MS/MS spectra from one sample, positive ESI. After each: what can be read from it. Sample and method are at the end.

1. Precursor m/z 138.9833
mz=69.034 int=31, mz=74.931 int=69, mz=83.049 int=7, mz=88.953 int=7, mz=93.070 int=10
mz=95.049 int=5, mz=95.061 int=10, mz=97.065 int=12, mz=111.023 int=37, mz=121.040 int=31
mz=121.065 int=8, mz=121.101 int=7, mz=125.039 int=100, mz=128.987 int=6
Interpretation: Not annotated. Observed at 25.3 min.

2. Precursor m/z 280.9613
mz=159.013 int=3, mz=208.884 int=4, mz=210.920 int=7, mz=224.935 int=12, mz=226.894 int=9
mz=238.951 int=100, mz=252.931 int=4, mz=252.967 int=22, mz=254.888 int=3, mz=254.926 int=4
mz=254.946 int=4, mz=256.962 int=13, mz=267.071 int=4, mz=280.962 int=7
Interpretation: Likely inorganic or metal-containing ion. Observed at 27.8 min.

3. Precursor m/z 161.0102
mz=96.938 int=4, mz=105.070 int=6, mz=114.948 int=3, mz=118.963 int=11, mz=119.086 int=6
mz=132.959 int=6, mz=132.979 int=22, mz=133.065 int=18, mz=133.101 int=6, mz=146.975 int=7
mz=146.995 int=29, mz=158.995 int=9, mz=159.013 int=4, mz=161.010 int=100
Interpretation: Losses from the precursor: C2H4 to 132.979, C3H6 to 118.963. Observed at 30.0 min.

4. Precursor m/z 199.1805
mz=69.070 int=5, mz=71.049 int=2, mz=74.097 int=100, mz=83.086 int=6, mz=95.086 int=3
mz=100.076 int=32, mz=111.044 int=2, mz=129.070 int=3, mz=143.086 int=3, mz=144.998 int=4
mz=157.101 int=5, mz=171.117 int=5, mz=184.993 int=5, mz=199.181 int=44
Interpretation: [M+H]+ of C11H22N2O; a weak lead is 3-cyclohexyl-1,1-diethylurea, CCN(CC)C(=O)NC1CCCCC1 or something close to it. Class: Organic carbonic acids and derivatives. Observed at 30.0 min.
Chance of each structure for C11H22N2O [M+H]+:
28% 3-cyclohexyl-1,1-diethylurea, CCN(CC)C(=O)NC1CCCCC1
72% none of these
Annotated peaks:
m/z 69.070 C5H9+
m/z 74.097 C4H12N+
m/z 83.086 C6H11+
m/z 100.076 C5H10NO+ loss of C6H13N
m/z 199.181 C11H23N2O+ (precursor)

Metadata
MS platform: Q Exactive HF
Preparation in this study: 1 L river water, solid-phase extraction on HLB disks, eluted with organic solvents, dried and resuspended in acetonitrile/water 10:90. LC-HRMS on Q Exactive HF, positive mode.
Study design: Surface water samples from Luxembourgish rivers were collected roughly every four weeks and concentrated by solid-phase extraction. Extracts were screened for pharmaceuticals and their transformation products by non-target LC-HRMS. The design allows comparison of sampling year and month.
Setting: river, Luxembourg monitoring
Material: river surface water
Extract: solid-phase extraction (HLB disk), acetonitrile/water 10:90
Method: LC-HRMS Q Exactive HF, positive mode
Project: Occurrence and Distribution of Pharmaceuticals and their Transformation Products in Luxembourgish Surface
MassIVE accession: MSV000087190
